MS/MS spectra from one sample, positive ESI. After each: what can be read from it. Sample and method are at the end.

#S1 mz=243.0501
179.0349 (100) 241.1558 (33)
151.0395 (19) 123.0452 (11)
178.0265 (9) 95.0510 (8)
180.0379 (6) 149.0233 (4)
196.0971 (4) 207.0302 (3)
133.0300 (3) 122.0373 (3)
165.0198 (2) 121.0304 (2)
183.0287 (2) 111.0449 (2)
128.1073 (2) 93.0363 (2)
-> Mass differences fit CH2O2 + H2O to 179.0349. Fragments with one fitting formula: 95.0510 C6H7O+. Formula: undetermined. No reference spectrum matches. It comes off at 0.4 min.

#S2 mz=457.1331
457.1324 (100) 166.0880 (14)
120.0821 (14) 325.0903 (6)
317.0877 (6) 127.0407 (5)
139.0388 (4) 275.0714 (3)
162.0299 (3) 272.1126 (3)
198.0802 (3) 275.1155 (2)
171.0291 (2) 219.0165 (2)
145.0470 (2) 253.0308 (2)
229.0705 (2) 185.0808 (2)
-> Mass differences fit C5H8O4 to 325.0903. Fragments with one fitting formula: 127.0407 C6H7O3+, 120.0821 C8H10N+. Possible markers: 120.0821 (phenylalanine immonium). Formula: undetermined. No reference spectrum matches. It comes off at 0.6 min.

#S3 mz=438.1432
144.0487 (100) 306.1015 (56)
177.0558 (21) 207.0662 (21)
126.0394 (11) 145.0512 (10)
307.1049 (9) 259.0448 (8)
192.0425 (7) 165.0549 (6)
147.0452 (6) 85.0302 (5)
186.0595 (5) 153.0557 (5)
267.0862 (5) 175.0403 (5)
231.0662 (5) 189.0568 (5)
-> Mass differences fit C5H8O4 to 306.1015. Fragments with one fitting formula: 85.0302 C4H5O2+. Formula: undetermined. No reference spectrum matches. It comes off at 0.6 min.

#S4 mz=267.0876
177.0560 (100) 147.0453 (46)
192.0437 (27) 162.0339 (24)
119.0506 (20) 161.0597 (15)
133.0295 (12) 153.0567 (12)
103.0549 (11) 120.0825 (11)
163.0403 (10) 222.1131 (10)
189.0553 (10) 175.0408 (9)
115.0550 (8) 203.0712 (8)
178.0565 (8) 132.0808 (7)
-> Fragments with one fitting formula: 120.0825 C8H10N+, 115.0550 C9H7+, 103.0549 C8H7+. Formula: undetermined. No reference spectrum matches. It comes off at 0.6 min.

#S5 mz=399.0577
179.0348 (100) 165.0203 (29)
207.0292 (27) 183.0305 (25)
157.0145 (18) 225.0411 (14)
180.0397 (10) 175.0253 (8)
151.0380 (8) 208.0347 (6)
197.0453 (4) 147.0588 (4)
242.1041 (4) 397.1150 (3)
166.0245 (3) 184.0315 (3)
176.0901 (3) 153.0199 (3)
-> Ion formula probably C16H15O12+. (p = 0.61). It comes off at 0.7 min.
Annotated peaks: m/z 157.0145 C6H5O5+; m/z 165.0203 C8H5O4+; m/z 175.0253 C6H7O6+; m/z 179.0348 C9H7O4+; m/z 183.0305 C8H7O5+; m/z 197.0453 C9H9O5+; m/z 207.0292 C10H7O5+; m/z 225.0411 C10H9O6+

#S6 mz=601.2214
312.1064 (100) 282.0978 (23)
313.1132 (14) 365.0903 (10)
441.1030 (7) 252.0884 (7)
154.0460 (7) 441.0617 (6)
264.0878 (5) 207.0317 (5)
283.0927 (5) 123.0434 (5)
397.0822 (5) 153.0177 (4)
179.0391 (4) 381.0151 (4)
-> C24H38N2NaO14+; most likely C12H19NO7 as [2M+Na]+. No structure assigned. Another ion of the same compound would help confirm this. (p = 0.74). It comes off at 0.8 min.
Annotated peaks: m/z 123.0434 C5H8NaO2+; m/z 153.0177 C5H6NaO4+; m/z 207.0317 C10H7O5+; m/z 252.0884 C12H14NO5+; m/z 313.1132 C11H21O10+

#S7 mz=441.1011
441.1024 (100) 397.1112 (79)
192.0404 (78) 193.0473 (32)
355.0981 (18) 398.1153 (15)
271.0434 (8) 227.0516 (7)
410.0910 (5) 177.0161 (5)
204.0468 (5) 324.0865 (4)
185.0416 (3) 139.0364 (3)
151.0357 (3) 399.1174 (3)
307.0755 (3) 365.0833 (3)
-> C17H22NaO12+; most likely C17H22O12 as [M+Na]+. No structure assigned. Class: Organooxygen compounds. (p = 0.88). It comes off at 1.4 min.
Annotated peaks: m/z 177.0161 C7H6NaO4+; m/z 192.0404 C8H9NaO4+•; m/z 193.0473 C8H10NaO4+; m/z 271.0434 C9H12NaO8+; m/z 397.1112 C16H22NaO10+ (CO2 lost); m/z 441.1024 C17H22NaO12+ (precursor)
Possible structures for C17H22O12 [M+Na]+ (probability): COc1cc(O)cc(OC)c1OC1OC(COC(=O)CC(=O)O)C(O)C(O)C1O (in silico) (8%); COc1cc(OC2OC(COC(=O)CC(=O)O)C(O)C(O)C2O)cc(OC)c1O (in silico) (7%); none of these (85%)

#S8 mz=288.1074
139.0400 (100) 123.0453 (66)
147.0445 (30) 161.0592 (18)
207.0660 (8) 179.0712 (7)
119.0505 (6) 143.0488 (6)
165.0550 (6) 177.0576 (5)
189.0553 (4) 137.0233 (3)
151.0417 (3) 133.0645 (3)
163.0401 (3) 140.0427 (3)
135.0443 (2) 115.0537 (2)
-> Tentative formulas, best first: C12H18NO7+ (72% of fragment height). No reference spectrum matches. It comes off at 1.8 min.

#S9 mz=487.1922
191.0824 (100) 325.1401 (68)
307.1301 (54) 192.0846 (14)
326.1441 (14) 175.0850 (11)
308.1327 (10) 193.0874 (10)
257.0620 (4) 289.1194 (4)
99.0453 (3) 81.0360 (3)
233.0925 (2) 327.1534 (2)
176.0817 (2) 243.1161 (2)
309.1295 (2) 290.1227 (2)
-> C21H31N2O11+; most likely C21H30N2O11 as [M+H]+. No structure assigned. Class: Diazanaphthalenes. (p = 0.85). It comes off at 3.2 min.
Annotated peaks: m/z 191.0824 C10H11N2O2+; m/z 289.1194 C15H17N2O4+; m/z 307.1301 C15H19N2O5+; m/z 325.1401 C15H21N2O6+

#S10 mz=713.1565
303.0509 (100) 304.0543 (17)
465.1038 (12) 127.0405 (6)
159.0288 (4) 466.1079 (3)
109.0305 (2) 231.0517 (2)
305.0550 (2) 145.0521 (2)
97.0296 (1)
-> Tentatively O=C(O)CC(=O)OCC1OC(Oc2c(-c3ccc(OC4OC(CO)C(O)C(O)C4O)c(O)c3)oc3cc(O)cc(O)c3c2=O)C(O)C(O)C1O or a related isomer (C30H32O20, [M+H]+). Class: Flavonoids. (p = 0.53). It comes off at 3.3 min.
Annotated peaks: m/z 127.0405 C6H7O3+; m/z 303.0509 C15H11O7+; m/z 465.1038 C21H21O12+
Possible structures for C30H32O20 [M+H]+ (probability): O=C(O)CC(=O)OCC1OC(Oc2c(-c3ccc(OC4OC(CO)C(O)C(O)C4O)c(O)c3)oc3cc(O)cc(O)c3c2=O)C(O)C(O)C1O (13%); none of these (87%)

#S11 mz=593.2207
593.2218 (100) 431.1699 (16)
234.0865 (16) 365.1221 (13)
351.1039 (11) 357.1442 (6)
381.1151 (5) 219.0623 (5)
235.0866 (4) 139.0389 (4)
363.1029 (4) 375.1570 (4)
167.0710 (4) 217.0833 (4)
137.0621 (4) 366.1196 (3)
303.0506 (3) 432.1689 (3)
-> Tentatively COc1cc(C(O)C(CO)Oc2c(OC)cc(CCCO)cc2OC)ccc1OC1OC(CO)C(O)C(O)C1O or a related isomer (C27H38O13, [M+Na]+). Class: Lignan glycosides. (p = 0.52). It comes off at 3.7 min.
Annotated peaks: m/z 139.0389 C7H7O3+; m/z 167.0710 C9H11O3+; m/z 234.0865 C11H15NaO4+•; m/z 357.1442 C13H25O11+; m/z 365.1221 C16H22NaO8+; m/z 366.1196 C14H22O11+•; m/z 431.1699 C21H28NaO8+; m/z 432.1689 C19H28O11+•; m/z 593.2218 C27H38NaO13+ (precursor)
Possible structures for C27H38O13 [M+Na]+ (probability): COc1cc(C(O)C(CO)Oc2c(OC)cc(CCCO)cc2OC)ccc1OC1OC(CO)C(O)C(O)C1O (43%); none of these (57%)

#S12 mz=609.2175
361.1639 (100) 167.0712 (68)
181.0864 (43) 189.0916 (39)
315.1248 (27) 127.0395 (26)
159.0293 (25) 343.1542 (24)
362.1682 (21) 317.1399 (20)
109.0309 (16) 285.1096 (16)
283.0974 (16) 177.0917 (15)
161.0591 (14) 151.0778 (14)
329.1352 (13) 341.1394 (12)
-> Mass differences fit C12H20O10 to 285.1096. Formula: undetermined. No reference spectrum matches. It comes off at 4.0 min.

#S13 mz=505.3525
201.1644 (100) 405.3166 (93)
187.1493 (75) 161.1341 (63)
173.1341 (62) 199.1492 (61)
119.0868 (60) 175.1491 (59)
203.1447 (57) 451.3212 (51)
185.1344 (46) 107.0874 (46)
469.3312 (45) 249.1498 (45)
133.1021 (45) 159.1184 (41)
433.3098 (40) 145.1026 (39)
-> Tentatively Arjungenin, CC1(C)CCC2(C(=O)O)CCC3(C)C(=CCC4C5(C)CC(O)C(O)C(C)(CO)C5CCC43C)C2C1O or a related isomer (C30H48O6, [M+H]+). Class: Prenol lipids. (p = 0.57). It comes off at 5.7 min.
Annotated peaks: m/z 107.0874 C8H11+; m/z 119.0868 C9H11+; m/z 133.1021 C10H13+; m/z 145.1026 C11H13+; m/z 159.1184 C12H15+; m/z 161.1341 C12H17+; m/z 173.1341 C13H17+; m/z 175.1491 C13H19+; m/z 185.1344 C14H17+; m/z 187.1493 C14H19+; m/z 199.1492 C15H19+; m/z 201.1644 C15H21+; m/z 203.1447 C14H19O+; m/z 249.1498 C15H21O3+; m/z 405.3166 C29H41O+; m/z 451.3212 C30H43O3+ (3 H2O lost); m/z 469.3312 C30H45O4+ (2 H2O lost)
Possible structures for C30H48O6 [M+H]+ (probability): Myrianthic acid, CC1CCC2(C(=O)O)CCC3(C)C(=CCC4C5(C)CC(O)C(O)C(C)(CO)C5CCC43C)C2C1(C)O (15%); Arjungenin, CC1(C)CCC2(C(=O)O)CCC3(C)C(=CCC4C5(C)CC(O)C(O)C(C)(CO)C5CCC43C)C2C1O (10%); 1,2,3,19-Tetrahydroxyurs-12-en-28-oic acid, CC1CCC2(C(=O)O)CCC3(C)C(=CCC4C5(C)C(O)C(O)C(O)C(C)(C)C5CCC43C)C2C1(C)O (4%); none of these (71%)

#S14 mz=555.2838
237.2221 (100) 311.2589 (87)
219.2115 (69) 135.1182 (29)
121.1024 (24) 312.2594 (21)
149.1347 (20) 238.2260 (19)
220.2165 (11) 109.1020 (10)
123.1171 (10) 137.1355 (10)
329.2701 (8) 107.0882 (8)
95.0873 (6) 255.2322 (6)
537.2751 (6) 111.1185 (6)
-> Tentatively the lipid SQMG 16:1 (C25H46O11S, [M+H]+). (p = 0.68). It comes off at 6.4 min.
Annotated peaks: m/z 95.0873 C7H11+; m/z 109.1020 C8H13+; m/z 111.1185 C8H15+; m/z 121.1024 C9H13+; m/z 123.1171 C9H15+; m/z 135.1182 C10H15+; m/z 149.1347 C11H17+; m/z 219.2115 C16H27+; m/z 237.2221 C16H29O+; m/z 255.2322 C16H31O2+; m/z 311.2589 C19H35O3+; m/z 329.2701 C19H37O4+; m/z 537.2751 C25H45O10S+ (H2O lost)

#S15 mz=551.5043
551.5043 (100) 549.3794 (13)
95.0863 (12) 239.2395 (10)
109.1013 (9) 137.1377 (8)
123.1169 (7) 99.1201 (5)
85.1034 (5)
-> Composition C35H67O4+; not identified further. (p = 1.00). It comes off at 9.2 min.
Annotated peaks: m/z 95.0863 C7H11+; m/z 109.1013 C8H13+; m/z 123.1169 C9H15+; m/z 239.2395 C16H31O+; m/z 551.5043 C35H67O4+ (precursor)

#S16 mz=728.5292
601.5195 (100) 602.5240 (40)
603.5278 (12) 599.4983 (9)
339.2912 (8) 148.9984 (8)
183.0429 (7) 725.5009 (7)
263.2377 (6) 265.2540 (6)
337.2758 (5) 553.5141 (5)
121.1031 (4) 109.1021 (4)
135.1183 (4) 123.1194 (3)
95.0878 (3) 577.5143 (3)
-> Composition C40H75NO8P+; not identified further. Class: Glycerophospholipids. A better scan would help confirm this. (p = 0.93). It comes off at 9.7 min.
Annotated peaks: m/z 121.1031 C9H13+; m/z 183.0429 C5H12O5P+; m/z 263.2377 C18H31O+; m/z 265.2540 C18H33O+; m/z 337.2758 C21H37O3+; m/z 339.2912 C21H39O3+

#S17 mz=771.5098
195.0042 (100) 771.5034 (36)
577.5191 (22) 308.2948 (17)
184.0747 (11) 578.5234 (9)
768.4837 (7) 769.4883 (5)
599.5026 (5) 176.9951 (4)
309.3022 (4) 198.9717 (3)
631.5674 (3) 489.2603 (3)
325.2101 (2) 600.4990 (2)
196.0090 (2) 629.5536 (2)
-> C40H77NaO10P+; most likely C40H77O10P as [M+Na]+. No structure assigned. Class: Glycerophospholipids. (p = 0.86). It comes off at 9.8 min.
Annotated peaks: m/z 184.0747 C9H12O4+•; m/z 195.0042 C3H9NaO6P+

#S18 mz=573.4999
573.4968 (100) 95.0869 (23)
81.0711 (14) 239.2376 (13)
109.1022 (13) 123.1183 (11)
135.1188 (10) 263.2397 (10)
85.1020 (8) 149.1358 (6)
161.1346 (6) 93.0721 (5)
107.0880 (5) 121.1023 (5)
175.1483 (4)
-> Fragments with one fitting formula: 161.1346 C12H17+, 135.1188 C10H15+, 123.1183 C9H15+, 121.1023 C9H13+, 109.1022 C8H13+, 95.0869 C7H11+, 85.1020 C6H13+, 81.0711 C6H9+. Formula: undetermined. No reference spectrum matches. It comes off at 10.0 min.

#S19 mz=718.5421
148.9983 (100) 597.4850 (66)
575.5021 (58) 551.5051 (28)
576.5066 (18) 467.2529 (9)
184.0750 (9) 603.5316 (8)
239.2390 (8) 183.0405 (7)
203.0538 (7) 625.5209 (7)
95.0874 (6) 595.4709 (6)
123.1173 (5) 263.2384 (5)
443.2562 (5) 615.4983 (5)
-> Composition C39H77NO8P+; not identified further. It comes off at 10.3 min.

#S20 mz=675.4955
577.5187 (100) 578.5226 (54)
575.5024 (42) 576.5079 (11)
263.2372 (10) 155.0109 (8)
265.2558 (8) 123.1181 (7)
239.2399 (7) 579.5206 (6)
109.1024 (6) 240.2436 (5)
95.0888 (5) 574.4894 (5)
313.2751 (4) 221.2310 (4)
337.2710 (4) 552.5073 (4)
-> Mass differences fit H3PO4 to 577.5187. Fragments with one fitting formula: 123.1181 C9H15+, 109.1024 C8H13+. Formula: undetermined. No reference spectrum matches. It comes off at 10.4 min.

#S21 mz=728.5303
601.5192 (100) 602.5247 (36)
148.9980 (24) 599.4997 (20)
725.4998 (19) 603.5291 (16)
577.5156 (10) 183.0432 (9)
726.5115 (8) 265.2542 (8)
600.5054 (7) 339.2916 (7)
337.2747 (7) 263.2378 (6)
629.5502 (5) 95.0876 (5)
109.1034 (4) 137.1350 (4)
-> Tentative formulas, best first: C40H75NO8P+ (78% of fragment height). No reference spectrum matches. It comes off at 10.6 min.

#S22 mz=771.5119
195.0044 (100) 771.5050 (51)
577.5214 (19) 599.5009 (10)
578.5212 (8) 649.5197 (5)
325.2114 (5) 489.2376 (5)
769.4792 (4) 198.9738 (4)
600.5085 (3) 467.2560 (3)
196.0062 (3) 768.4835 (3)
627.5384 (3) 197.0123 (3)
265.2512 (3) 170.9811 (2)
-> Formula: undetermined. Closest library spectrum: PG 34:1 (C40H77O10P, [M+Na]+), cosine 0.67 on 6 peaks; too weak to name it. It comes off at 10.9 min.

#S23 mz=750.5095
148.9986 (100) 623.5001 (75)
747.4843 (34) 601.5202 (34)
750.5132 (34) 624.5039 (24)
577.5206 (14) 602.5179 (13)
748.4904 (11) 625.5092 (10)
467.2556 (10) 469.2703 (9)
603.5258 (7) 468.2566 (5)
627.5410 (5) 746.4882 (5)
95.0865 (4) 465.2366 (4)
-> Ion formula probably C41H75NaO8P+. The selected precursor is its M+1 isotope peak. (p = 0.57). It comes off at 11.2 min.

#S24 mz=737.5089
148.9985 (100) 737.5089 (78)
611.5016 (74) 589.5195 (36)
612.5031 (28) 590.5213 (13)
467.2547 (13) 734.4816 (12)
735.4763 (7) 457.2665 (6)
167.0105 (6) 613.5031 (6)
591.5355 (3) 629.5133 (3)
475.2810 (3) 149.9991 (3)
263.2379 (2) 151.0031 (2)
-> Tentatively CCCCCC=CCC=CCCCCCCCCCCCC(=O)OC(COC(=O)CCCCCCCCCCCC)COP(=O)(O)OCC or a related isomer (C40H75O8P, [M+Na]+). Class: Glycerophospholipids. (p = 0.53). It comes off at 12.2 min.
Annotated peaks: m/z 148.9985 C2H7NaO4P+; m/z 467.2547 C23H41NaO6P+; m/z 737.5089 C40H75NaO8P+ (precursor)
Possible structures for C40H75O8P [M+Na]+ (probability): CCCCCC=CCC=CCCCCCCCC(=O)OC(COC(=O)CCCCCCCCCCCCCCCC)COP(=O)(O)OCC (30%); CCCC=CCC=CCCCCCCCC(=O)OC(COC(=O)CCCCCCCCCCCCCCCCCC)COP(=O)(O)OCC (7%); CCCCCC=CCC=CCCCCCCCCCC(=O)OC(COC(=O)CCCCCCCCCCCCCC)COP(=O)(O)OCC (6%); CCCCCC=CCC=CCCCCCCCCCCCC(=O)OC(COC(=O)CCCCCCCCCCCC)COP(=O)(O)OCC (4%); none of these (53%)

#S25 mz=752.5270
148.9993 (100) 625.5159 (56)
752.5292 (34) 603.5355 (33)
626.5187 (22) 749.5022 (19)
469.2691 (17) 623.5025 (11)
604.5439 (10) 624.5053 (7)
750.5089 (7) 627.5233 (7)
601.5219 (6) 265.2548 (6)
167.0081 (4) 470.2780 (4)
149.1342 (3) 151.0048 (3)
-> Ion formula probably C41H77NaO8P+. The selected precursor is its M+1 isotope peak. (p = 0.72). It comes off at 12.6 min.

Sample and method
Source given for the study: food metagenome
Instrument: maXis
Extract: ethanol-water (19:1)
Food category: food_source_plant
Material: Persimmon_raw
Method: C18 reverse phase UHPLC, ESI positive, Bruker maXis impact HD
Setting: solid material, frozen
Project: GFOP - Food - Beverage - Data set 1
Tags: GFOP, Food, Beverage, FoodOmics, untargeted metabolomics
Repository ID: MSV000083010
